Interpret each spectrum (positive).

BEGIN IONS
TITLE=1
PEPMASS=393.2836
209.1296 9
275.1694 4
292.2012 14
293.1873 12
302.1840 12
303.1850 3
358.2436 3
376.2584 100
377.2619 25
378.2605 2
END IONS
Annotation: Tentatively CC(C)(C)C(=O)Nc1cc(NC(=O)C(C)(C)C)cc(NC(=O)C(C)(C)C)c1 (C21H33N3O3, [M+NH4]+). Class: Benzene and substituted derivatives. (p = 0.67). Observed at 5.5 min.
Peak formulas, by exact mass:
292.2012 = C16H26N3O2+
293.1873 = C19H23N3+•
302.1840 = C19H26O3+•
376.2584 = C21H34N3O3+ (loss of NH3)
Structure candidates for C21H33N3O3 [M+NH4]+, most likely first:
0.67 CC(C)(C)C(=O)Nc1cc(NC(=O)C(C)(C)C)cc(NC(=O)C(C)(C)C)c1
0.05 N-[3,5-bis(2-methylbutanoylamino)phenyl]-2-methylbutanamide, CCC(C)C(=O)Nc1cc(NC(=O)C(C)CC)cc(NC(=O)C(C)CC)c1
0.28 something else

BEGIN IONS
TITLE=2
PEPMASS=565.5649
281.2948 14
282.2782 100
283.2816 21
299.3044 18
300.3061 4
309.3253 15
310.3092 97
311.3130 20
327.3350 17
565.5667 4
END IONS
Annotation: [M+H]+ of C36H72N2O2; probably N-[2-(hexadecanoylamino)ethyl]octadecanamide, CCCCCCCCCCCCCCCCCC(=O)NCCNC(=O)CCCCCCCCCCCCCCC or a near isomer. Class: Fatty Acyls. (p = 0.73). Observed at 9.4 min.
Peak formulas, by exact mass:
281.2948 = C18H37N2+
282.2782 = C18H36NO+
299.3044 = C18H39N2O+
309.3253 = C20H41N2+
310.3092 = C20H40NO+
327.3350 = C20H43N2O+
565.5667 = C36H73N2O2+ precursor
Structure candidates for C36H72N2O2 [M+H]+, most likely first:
0.73 N-[2-(hexadecanoylamino)ethyl]octadecanamide, CCCCCCCCCCCCCCCCCC(=O)NCCNC(=O)CCCCCCCCCCCCCCC
0.27 something else

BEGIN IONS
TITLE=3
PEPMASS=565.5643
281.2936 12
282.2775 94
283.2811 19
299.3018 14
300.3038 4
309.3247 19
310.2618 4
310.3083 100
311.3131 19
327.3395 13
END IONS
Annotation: [M+H]+ of C36H72N2O2; probably N-[2-(hexadecanoylamino)ethyl]octadecanamide, CCCCCCCCCCCCCCCCCC(=O)NCCNC(=O)CCCCCCCCCCCCCCC or a near isomer. Class: Fatty Acyls. (p = 0.73). Observed at 9.3 min.
Peak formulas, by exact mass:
281.2936 = C18H37N2+
282.2775 = C18H36NO+
309.3247 = C20H41N2+
310.3083 = C20H40NO+
Structure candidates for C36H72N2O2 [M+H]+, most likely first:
0.73 N-[2-(hexadecanoylamino)ethyl]octadecanamide, CCCCCCCCCCCCCCCCCC(=O)NCCNC(=O)CCCCCCCCCCCCCCC
0.27 something else

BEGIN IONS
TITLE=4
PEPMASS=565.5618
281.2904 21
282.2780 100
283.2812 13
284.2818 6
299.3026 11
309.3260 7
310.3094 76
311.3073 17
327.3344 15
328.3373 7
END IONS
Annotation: [M+H]+ of C36H72N2O2; probably N-[2-(hexadecanoylamino)ethyl]octadecanamide, CCCCCCCCCCCCCCCCCC(=O)NCCNC(=O)CCCCCCCCCCCCCCC or a near isomer. Class: Fatty Acyls. (p = 0.73). Observed at 10.0 min.
Peak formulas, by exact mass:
282.2780 = C18H36NO+
299.3026 = C18H39N2O+
309.3260 = C20H41N2+
310.3094 = C20H40NO+
327.3344 = C20H43N2O+
Structure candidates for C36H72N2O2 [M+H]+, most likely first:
0.73 N-[2-(hexadecanoylamino)ethyl]octadecanamide, CCCCCCCCCCCCCCCCCC(=O)NCCNC(=O)CCCCCCCCCCCCCCC
0.27 something else

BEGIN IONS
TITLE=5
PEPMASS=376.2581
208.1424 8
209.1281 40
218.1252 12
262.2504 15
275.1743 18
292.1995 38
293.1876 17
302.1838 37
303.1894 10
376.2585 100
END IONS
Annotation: Tentatively CC(C)(C)C(=O)Nc1cc(NC(=O)C(C)(C)C)cc(NC(=O)C(C)(C)C)c1 (C21H33N3O3, [M+H]+). (p = 0.69). Observed at 5.4 min.
Peak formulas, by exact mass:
208.1424 = C11H18N3O+
209.1281 = C11H17N2O2+
262.2504 = C18H32N+
275.1743 = C16H23N2O2+
292.1995 = C16H26N3O2+ (loss of C5H8O)
302.1838 = C17H24N3O2+ (loss of C4H10O)
376.2585 = C21H34N3O3+ precursor
Structure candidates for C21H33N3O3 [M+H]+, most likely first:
0.69 CC(C)(C)C(=O)Nc1cc(NC(=O)C(C)(C)C)cc(NC(=O)C(C)(C)C)c1
0.31 something else

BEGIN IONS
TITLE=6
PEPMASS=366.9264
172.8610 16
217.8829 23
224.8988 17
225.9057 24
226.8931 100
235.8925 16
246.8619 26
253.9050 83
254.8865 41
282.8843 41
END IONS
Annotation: Reads as inorganic or metal-containing ion. (p = 0.80). Observed at 12.3 min.

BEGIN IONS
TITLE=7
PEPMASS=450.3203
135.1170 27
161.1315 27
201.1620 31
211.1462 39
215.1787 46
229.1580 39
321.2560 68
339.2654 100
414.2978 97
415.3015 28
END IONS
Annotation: Likely Glycoursodeoxycholic acid, CC(CCC(=O)NCC(=O)O)C1CCC2C3C(O)CC4CC(O)CCC4(C)C3CCC12C (C26H43NO5, [M+H]+). (p = 0.82). Observed at 5.4 min.
Peak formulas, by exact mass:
135.1170 = C10H15+
161.1315 = C12H17+
201.1620 = C15H21+
211.1462 = C16H19+
215.1787 = C16H23+
229.1580 = C16H21O+
321.2560 = C24H33+
339.2654 = C24H35O+
414.2978 = C26H40NO3+ (loss of 2 H2O)
Structure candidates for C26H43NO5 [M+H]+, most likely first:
0.82 Glycoursodeoxycholic acid, CC(CCC(=O)NCC(=O)O)C1CCC2C3C(O)CC4CC(O)CCC4(C)C3CCC12C
0.03 glycodeoxycholic acid, CC(CCC(=O)NCC(=O)O)C1CCC2C3CCC4CC(O)CCC4(C)C3CC(O)C12C
0.15 something else

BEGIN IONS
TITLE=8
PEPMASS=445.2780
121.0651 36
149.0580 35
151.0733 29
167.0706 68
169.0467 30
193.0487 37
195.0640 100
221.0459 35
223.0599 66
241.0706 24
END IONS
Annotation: Small ions: 121.0651 C8H9O+. Observed at 6.8 min.

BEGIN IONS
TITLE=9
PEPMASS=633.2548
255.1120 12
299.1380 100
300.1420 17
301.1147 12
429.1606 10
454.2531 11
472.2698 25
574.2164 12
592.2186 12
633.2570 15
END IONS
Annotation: Tentative composition C33H37N4O9+. The call may need more than this one scan. (p = 0.62). Observed at 5.3 min.
Peak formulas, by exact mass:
255.1120 = C15H15N2O2+
299.1380 = C17H19N2O3+
301.1147 = C16H17N2O4+
472.2698 = C30H36N2O3+•
574.2164 = C31H32N3O8+ (loss of C2H5NO)
633.2570 = C33H37N4O9+ precursor

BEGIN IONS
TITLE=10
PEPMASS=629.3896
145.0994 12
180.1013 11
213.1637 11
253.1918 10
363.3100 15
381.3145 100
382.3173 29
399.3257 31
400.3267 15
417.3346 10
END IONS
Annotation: The ion is C33H57O11+. A better scan would help confirm this. Observed at 4.9 min.

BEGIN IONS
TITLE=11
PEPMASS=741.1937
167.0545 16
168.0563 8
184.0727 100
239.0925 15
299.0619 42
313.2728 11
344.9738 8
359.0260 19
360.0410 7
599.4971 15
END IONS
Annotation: Reads as siloxane background ion. (p = 0.95). Observed at 9.7 min.

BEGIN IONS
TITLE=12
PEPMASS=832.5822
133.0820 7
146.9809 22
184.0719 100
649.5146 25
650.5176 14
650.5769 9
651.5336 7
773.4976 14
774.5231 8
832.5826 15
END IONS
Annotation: Tentatively the lipid PC 40:7 (C48H82NO8P, [M+H]+). (p = 0.56). Observed at 7.3 min.
Peak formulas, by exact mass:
184.0719 = C5H15NO4P+
832.5826 = C48H83NO8P+ precursor

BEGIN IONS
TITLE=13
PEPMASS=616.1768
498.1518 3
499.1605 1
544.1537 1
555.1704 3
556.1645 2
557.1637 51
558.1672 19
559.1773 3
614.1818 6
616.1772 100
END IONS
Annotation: Ranked ion formulas (unconfirmed): C26H35NO14P+ (86% of fragment height). Observed at 5.6 min.

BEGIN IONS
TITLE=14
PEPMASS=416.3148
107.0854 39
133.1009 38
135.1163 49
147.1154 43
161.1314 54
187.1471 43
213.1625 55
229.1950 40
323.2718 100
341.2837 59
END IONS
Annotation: [M+H-H2O]+ of C26H43NO4; probably Glycolithocholic acid, CC(CCC(=O)NCC(=O)O)C1CCC2C3CCC4CC(O)CCC4(C)C3CCC12C or a near isomer. Class: Steroids and steroid derivatives. (p = 0.89). Observed at 5.2 min.
Peak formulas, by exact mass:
107.0854 = C8H11+
133.1009 = C10H13+
135.1163 = C10H15+
147.1154 = C11H15+
161.1314 = C12H17+
187.1471 = C14H19+
213.1625 = C16H21+
229.1950 = C17H25+
323.2718 = C24H35+ (loss of C2H7NO3)
341.2837 = C24H37O+ (loss of C2H5NO2)
Structure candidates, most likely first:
0.31 Glycolithocholic acid, CC(CCC(=O)NCC(=O)O)C1CCC2C3CCC4CC(O)CCC4(C)C3CCC12C as [M+H-H2O]+
0.03 CC(CCC(=O)NCC(=O)O)C1CCC2C3CCC4CC=CCC4(C)C3CCC12C as [M+H]+ (in silico)
0.66 something else

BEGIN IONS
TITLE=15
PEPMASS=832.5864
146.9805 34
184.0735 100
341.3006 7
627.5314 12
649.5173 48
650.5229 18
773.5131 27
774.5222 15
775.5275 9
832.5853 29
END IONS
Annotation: Tentative composition C46H84NNaO8P+. Class: Glycerophospholipids. (p = 0.61). Observed at 7.9 min.
Peak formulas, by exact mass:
146.9805 = C2H5NaO4P+
341.3006 = C21H41O3+
832.5853 = C46H84NNaO8P+ precursor

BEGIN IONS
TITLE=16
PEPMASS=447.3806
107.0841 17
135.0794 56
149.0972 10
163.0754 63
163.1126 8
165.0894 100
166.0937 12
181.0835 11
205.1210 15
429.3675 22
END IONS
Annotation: Ion C29H51O3+, likely [M+H]+ of C29H50O3; structure open. (p = 0.85). Observed at 10.1 min.
Peak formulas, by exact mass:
107.0841 = C8H11+
135.0794 = C9H11O+
163.0754 = C10H11O2+
165.0894 = C10H13O2+
205.1210 = C13H17O2+
429.3675 = C29H49O2+ (loss of H2O)
Structure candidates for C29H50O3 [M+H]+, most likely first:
0.50 Tocopherylquinone, CC1=C(C)C(=O)C(CCC(C)(O)CCCC(C)CCCC(C)CCCC(C)C)=C(C)C1=O
0.06 CC1=C(C)C(=O)C2(CCC(C)CCCC(C)CCCC(C)CCCC(C)C)OC2(C)C1=O
0.06 CC1=C(C)C2=C(CCC(C)(CCCC(C)CCCC(C)CCCC(C)C)O2)C(C)(O)C1=O
0.05 Cc1c(O)c(C)c2c(c1CO)OC(C)(CCCC(C)CCCC(C)CCCC(C)C)CC2
0.04 CC1=C(C)C(C)(O)C(=O)C2=C1OC(C)(CCCC(C)CCCC(C)CCCC(C)C)CC2
0.29 something else

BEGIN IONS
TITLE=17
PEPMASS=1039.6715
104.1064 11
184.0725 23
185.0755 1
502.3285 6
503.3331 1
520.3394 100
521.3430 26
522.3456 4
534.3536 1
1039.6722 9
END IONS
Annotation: Tentative composition C52H101N2O14P2+. Much of the strong signal is not assigned to this ion. Observed at 6.3 min.

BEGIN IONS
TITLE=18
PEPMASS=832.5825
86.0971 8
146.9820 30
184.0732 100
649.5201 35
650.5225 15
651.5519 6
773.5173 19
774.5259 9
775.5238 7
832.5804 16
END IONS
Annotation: Tentative composition C46H84NNaO8P+. Class: Glycerophospholipids. (p = 0.61). Observed at 7.7 min.
Peak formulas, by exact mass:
146.9820 = C2H5NaO4P+
775.5238 = C43H77NaO8P+ (loss of C3H7N)
832.5804 = C46H84NNaO8P+ precursor

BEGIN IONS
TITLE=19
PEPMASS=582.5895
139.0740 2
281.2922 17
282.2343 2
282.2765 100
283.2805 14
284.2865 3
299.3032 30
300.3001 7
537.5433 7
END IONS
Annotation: [M+NH4]+ of C36H72N2O2; a weak lead is N-[2-(hexadecanoylamino)ethyl]octadecanamide, CCCCCCCCCCCCCCCCCC(=O)NCCNC(=O)CCCCCCCCCCCCCCC or something close to it. (p = 0.70). Observed at 11.3 min.
Peak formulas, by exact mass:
281.2922 = C18H37N2+
282.2765 = C18H36NO+
299.3032 = C18H39N2O+
300.3001 = C17H38N3O+
Structure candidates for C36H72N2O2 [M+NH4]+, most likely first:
0.70 N-[2-(hexadecanoylamino)ethyl]octadecanamide, CCCCCCCCCCCCCCCCCC(=O)NCCNC(=O)CCCCCCCCCCCCCCC
0.30 something else

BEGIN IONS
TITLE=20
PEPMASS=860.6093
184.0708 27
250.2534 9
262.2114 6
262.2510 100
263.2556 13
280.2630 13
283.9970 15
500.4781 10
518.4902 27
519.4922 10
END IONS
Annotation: Tentatively the lipid Hex2Cer 34:2;O2 (C46H85NO13, [M+H]+). (p = 0.75). Observed at 8.9 min.
Peak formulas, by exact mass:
184.0708 = C9H12O4+•
262.2510 = C18H32N+
280.2630 = C18H34NO+
500.4781 = C34H62NO+
518.4902 = C34H64NO2+

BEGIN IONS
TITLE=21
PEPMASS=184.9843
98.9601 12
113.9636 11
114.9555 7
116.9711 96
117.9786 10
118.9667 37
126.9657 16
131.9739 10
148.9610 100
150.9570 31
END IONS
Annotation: Reads as inorganic or metal-containing ion. (p = 0.80). Observed at 12.2 min.

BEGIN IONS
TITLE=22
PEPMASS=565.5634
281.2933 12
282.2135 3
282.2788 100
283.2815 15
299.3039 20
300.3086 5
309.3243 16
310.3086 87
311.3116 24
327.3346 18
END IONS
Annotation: [M+H]+ of C36H72N2O2; probably N-[2-(hexadecanoylamino)ethyl]octadecanamide, CCCCCCCCCCCCCCCCCC(=O)NCCNC(=O)CCCCCCCCCCCCCCC or a near isomer. Class: Fatty Acyls. (p = 0.73). Observed at 9.3 min.
Peak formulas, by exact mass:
281.2933 = C18H37N2+
282.2788 = C18H36NO+
299.3039 = C18H39N2O+
309.3243 = C20H41N2+
310.3086 = C20H40NO+
327.3346 = C20H43N2O+
Structure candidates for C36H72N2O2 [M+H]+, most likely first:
0.73 N-[2-(hexadecanoylamino)ethyl]octadecanamide, CCCCCCCCCCCCCCCCCC(=O)NCCNC(=O)CCCCCCCCCCCCCCC
0.27 something else

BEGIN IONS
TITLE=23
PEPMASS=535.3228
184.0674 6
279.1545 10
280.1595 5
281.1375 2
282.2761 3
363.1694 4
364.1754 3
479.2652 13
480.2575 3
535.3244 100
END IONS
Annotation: Tentative composition C28H48NaO8+. This ion alone may not settle the call. Observed at 8.5 min.

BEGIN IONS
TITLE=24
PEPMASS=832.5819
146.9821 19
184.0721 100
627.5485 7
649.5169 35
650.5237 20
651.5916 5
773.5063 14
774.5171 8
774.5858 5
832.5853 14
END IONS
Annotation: Tentative composition C46H84NNaO8P+. Class: Glycerophospholipids. (p = 0.61). Observed at 7.6 min.
Peak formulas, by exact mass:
773.5063 = C43H75NaO8P+ (loss of C3H9N)
832.5853 = C46H84NNaO8P+ precursor

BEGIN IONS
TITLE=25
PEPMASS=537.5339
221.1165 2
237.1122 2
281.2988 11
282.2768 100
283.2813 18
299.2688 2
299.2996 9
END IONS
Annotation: [M+H]+ of C34H68N2O2; a weak lead is N-[2-(hexadecanoylamino)ethyl]hexadecanamide, CCCCCCCCCCCCCCCC(=O)NCCNC(=O)CCCCCCCCCCCCCCC or something close to it. Class: Fatty Acyls. (p = 0.68). Observed at 11.2 min.
Peak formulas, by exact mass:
282.2768 = C18H36NO+
Structure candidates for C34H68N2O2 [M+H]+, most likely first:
0.68 N-[2-(hexadecanoylamino)ethyl]hexadecanamide, CCCCCCCCCCCCCCCC(=O)NCCNC(=O)CCCCCCCCCCCCCCC
0.32 something else

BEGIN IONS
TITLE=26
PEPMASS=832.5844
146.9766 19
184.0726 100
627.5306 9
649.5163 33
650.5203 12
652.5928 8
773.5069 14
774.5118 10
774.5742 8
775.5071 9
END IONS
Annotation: Tentative composition C46H84NNaO8P+. (p = 0.61). Observed at 7.3 min.
Peak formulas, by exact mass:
773.5069 = C43H75NaO8P+ (loss of C3H9N)

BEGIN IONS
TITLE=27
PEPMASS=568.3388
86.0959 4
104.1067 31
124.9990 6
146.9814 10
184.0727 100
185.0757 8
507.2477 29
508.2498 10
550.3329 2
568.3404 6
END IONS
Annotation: Probably LPC 22:6, C30H50NO7P, as [M+H]+. (p = 0.86). Observed at 6.4 min.
Peak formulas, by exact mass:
86.0959 = C5H12N+
104.1067 = C5H14NO+
124.9990 = C2H6O4P+
184.0727 = C5H15NO4P+
568.3404 = C30H51NO7P+ precursor

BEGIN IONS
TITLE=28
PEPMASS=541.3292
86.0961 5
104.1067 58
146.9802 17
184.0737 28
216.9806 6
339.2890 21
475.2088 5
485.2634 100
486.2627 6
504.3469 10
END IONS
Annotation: Mass differences fit C4H8 to 485.2634. Small ions: 104.1067 C5H14NO+, 86.0961 C5H12N+. Commonly read as 104.1067 (choline), though other structures fit. Observed at 6.7 min.

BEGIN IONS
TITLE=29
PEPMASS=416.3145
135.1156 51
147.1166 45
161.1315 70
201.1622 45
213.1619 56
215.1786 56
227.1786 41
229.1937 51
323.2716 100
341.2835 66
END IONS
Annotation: [M+H-H2O]+ of C26H43NO4; probably Glycolithocholic acid, CC(CCC(=O)NCC(=O)O)C1CCC2C3CCC4CC(O)CCC4(C)C3CCC12C or a near isomer. Class: Steroids and steroid derivatives. (p = 0.89). Observed at 5.2 min.
Peak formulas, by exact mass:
135.1156 = C10H15+
147.1166 = C11H15+
161.1315 = C12H17+
201.1622 = C15H21+
213.1619 = C16H21+
215.1786 = C16H23+
227.1786 = C17H23+
229.1937 = C17H25+
323.2716 = C24H35+ (loss of C2H7NO3)
341.2835 = C24H37O+ (loss of C2H5NO2)
Structure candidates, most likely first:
0.31 Glycolithocholic acid, CC(CCC(=O)NCC(=O)O)C1CCC2C3CCC4CC(O)CCC4(C)C3CCC12C as [M+H-H2O]+
0.03 CC(CCC(=O)NCC(=O)O)C1CCC2C3CCC4CC=CCC4(C)C3CCC12C as [M+H]+ (in silico)
0.66 something else

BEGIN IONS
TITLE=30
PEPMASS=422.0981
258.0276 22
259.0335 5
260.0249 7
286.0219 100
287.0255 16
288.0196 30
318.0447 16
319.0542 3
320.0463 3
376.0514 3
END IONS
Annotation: Likely O-Des[2-aminoethyl]-O-carboxymethyl dehydroamlodipine, CCOC(=O)c1c(COCC(=O)O)nc(C)c(C(=O)OC)c1-c1ccccc1Cl (C20H20ClNO7, [M+H]+). (p = 0.88). Observed at 5.0 min.
Peak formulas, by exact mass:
258.0276 = C11H11ClO5+•
286.0219 = C12H11ClO6+•
Structure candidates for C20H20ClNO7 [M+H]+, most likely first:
0.88 O-Des[2-aminoethyl]-O-carboxymethyl dehydroamlodipine, CCOC(=O)c1c(COCC(=O)O)nc(C)c(C(=O)OC)c1-c1ccccc1Cl
0.12 something else

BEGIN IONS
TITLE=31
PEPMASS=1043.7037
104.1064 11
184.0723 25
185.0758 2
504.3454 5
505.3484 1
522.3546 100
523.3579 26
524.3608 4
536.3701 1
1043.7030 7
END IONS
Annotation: The ion is C52H105N2O14P2+. Much of the strong signal is not assigned to this ion. Observed at 6.7 min.

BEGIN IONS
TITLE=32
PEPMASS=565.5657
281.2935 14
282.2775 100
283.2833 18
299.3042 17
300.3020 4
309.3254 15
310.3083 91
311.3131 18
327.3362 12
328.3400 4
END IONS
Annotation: [M+H]+ of C36H72N2O2; probably N-[2-(hexadecanoylamino)ethyl]octadecanamide, CCCCCCCCCCCCCCCCCC(=O)NCCNC(=O)CCCCCCCCCCCCCCC or a near isomer. (p = 0.73). Observed at 9.3 min.
Peak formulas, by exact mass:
281.2935 = C18H37N2+
282.2775 = C18H36NO+
299.3042 = C18H39N2O+
309.3254 = C20H41N2+
310.3083 = C20H40NO+
327.3362 = C20H43N2O+
Structure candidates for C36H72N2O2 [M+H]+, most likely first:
0.73 N-[2-(hexadecanoylamino)ethyl]octadecanamide, CCCCCCCCCCCCCCCCCC(=O)NCCNC(=O)CCCCCCCCCCCCCCC
0.27 something else

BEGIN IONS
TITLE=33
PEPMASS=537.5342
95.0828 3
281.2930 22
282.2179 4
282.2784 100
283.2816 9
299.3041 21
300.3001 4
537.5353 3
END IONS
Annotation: [M+H]+ of C34H68N2O2; a weak lead is N-[2-(hexadecanoylamino)ethyl]hexadecanamide, CCCCCCCCCCCCCCCC(=O)NCCNC(=O)CCCCCCCCCCCCCCC or something close to it. Class: Fatty Acyls. (p = 0.68). Observed at 11.2 min.
Peak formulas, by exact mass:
281.2930 = C18H37N2+
282.2784 = C18H36NO+
299.3041 = C18H39N2O+
537.5353 = C34H69N2O2+ precursor
Structure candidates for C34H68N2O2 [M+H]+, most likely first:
0.68 N-[2-(hexadecanoylamino)ethyl]hexadecanamide, CCCCCCCCCCCCCCCC(=O)NCCNC(=O)CCCCCCCCCCCCCCC
0.32 something else

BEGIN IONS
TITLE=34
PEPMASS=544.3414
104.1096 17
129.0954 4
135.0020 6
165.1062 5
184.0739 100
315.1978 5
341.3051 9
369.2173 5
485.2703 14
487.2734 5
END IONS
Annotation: Probably LPC 20:4, C28H50NO7P, as [M+H]+. A better scan would help confirm this. (p = 0.83). Observed at 7.2 min.
Peak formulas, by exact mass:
184.0739 = C12H10NO+
369.2173 = C20H34O4P+

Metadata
Organism: Homo sapiens
MS platform: maXis
Material: plasma
Project: S aureus infection biomarkers
